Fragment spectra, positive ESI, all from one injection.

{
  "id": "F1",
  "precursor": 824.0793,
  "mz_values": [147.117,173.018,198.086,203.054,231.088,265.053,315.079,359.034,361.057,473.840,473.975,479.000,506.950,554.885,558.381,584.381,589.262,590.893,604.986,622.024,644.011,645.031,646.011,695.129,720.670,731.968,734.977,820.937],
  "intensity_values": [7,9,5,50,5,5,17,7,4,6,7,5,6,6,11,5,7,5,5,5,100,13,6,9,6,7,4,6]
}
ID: Mass differences fit C6H12O6 to 644.011. Low-mass fragments fit 147.117 C11H15+. RT 0.5 min.

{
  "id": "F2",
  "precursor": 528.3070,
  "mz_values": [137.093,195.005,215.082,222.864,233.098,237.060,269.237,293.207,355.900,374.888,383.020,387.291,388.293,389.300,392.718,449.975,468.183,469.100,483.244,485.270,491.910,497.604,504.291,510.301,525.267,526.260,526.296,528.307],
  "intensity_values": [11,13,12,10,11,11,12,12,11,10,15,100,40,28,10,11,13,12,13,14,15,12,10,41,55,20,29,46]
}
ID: Best ion formula, uncertain: C27H47NO7P+. A better scan would help confirm this. RT 4.4 min.

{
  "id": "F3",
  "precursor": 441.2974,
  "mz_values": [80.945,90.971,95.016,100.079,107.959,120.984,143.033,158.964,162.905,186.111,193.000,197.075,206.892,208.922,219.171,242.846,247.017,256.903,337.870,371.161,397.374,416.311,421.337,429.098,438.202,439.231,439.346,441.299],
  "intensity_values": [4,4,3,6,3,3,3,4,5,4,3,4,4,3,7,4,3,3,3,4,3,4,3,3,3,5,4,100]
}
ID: Best ion formula, uncertain: C26H42NaO4+. Another ion of the same compound would help confirm this. RT 6.2 min.

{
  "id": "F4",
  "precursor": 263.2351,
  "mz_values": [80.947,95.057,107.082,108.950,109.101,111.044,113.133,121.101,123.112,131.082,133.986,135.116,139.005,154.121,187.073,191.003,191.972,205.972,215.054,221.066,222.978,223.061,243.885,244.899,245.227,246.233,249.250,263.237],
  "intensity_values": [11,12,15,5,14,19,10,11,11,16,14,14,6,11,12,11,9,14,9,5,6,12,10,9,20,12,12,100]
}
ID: The ion is C18H31O+. A better scan would help confirm this. RT 5.3 min.

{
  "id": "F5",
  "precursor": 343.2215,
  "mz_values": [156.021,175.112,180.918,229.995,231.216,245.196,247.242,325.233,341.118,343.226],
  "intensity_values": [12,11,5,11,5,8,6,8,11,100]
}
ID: Best ion formula, uncertain: C20H32NaO3+. Another ion of the same compound would help confirm this. RT 4.8 min.

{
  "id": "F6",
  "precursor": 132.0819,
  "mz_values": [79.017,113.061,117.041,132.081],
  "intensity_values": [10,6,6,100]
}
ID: The ion is C9H10N+. Possibly formed in the source. RT 1.3 min.

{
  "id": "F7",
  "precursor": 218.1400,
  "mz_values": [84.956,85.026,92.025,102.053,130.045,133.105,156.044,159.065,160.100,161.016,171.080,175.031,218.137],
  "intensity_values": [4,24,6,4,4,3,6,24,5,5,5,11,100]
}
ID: The ion is C10H20NO4+. A better scan would help confirm this. RT 0.5 min.

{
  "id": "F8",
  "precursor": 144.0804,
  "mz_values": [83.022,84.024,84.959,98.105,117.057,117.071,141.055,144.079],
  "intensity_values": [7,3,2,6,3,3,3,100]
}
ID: Best ion formula, uncertain: C10H10N+. This spectrum alone may not be enough to confirm it. RT 1.4 min.

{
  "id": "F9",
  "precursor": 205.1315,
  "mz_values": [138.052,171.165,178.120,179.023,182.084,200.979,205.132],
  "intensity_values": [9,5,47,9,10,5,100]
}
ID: The ion is C10H18N2NaO+. A better scan would help confirm this. Estimated probability 0.91. RT 3.0 min.
Assigned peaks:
  205.132 C10H18N2NaO+ (precursor)
  178.120 C9H17NNaO+ (HCN lost)

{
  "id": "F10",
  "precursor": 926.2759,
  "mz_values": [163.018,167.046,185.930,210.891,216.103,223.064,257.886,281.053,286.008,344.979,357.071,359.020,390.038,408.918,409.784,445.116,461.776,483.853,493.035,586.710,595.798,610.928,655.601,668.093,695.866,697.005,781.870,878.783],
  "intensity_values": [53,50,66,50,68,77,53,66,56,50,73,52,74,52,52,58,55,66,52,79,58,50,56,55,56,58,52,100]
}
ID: Likely siloxane background ion. A better scan would help confirm this. Estimated probability 0.93. RT 7.3 min.

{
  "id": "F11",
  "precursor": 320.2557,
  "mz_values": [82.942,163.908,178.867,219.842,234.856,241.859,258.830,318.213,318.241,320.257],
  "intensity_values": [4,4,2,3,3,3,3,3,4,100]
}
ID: Best ion formula, uncertain: C20H34NO2+. A better scan would help confirm this. RT 4.6 min.

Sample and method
Sample origin: Homo sapiens
Mass spectrometer: maXis
Study: DrugMetabolism
